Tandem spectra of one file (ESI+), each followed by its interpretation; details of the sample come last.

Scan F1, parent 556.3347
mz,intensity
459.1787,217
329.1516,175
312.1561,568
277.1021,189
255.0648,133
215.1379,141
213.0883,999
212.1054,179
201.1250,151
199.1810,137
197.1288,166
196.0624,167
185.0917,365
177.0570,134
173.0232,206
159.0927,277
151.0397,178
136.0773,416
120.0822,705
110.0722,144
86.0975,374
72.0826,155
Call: Best ion formula, uncertain: C29H50NO7S+. The call may need more than this one scan. tR 3.4 min.

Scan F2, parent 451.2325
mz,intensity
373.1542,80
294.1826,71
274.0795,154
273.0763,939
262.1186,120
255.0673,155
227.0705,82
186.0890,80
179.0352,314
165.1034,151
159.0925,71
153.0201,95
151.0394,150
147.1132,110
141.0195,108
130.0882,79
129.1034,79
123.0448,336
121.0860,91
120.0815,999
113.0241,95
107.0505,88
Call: By mass alone: 159.0925 C10H11N2+, 147.1132 C6H15N2O2+, 141.0195 C6H5O4+, 129.1034 C6H13N2O+, 120.0815 C8H10N+, 113.0241 C5H5O3+, 107.0505 C7H7O+. Possible markers: 120.0815 (phenylalanine immonium). tR 3.5 min.

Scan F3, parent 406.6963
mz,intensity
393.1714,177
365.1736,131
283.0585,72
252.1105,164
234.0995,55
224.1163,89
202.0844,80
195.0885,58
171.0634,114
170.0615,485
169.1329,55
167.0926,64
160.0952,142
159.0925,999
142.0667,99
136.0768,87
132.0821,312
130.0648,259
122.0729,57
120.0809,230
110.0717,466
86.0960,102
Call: By mass alone: 159.0925 C10H11N2+, 142.0667 C10H8N+, 136.0768 C8H10NO+, 132.0821 C9H10N+, 120.0809 C8H10N+, 86.0960 C5H12N+. Possible markers: 159.0925 (tryptophan immonium), 120.0809 (phenylalanine immonium). tR 3.5 min.

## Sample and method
Organism: Mus musculus
Instrument: maXis
Sample metadata: health: unhealthy (Salmonella infected); treatment: Salmonella infection; time: day 15; sex: female; extract: 50% methanol; material: feces; method: C18 reverse phase, positive ESI, Bruker maXis Impact
Project: SEED - Mouse Fecal Samples
Accession: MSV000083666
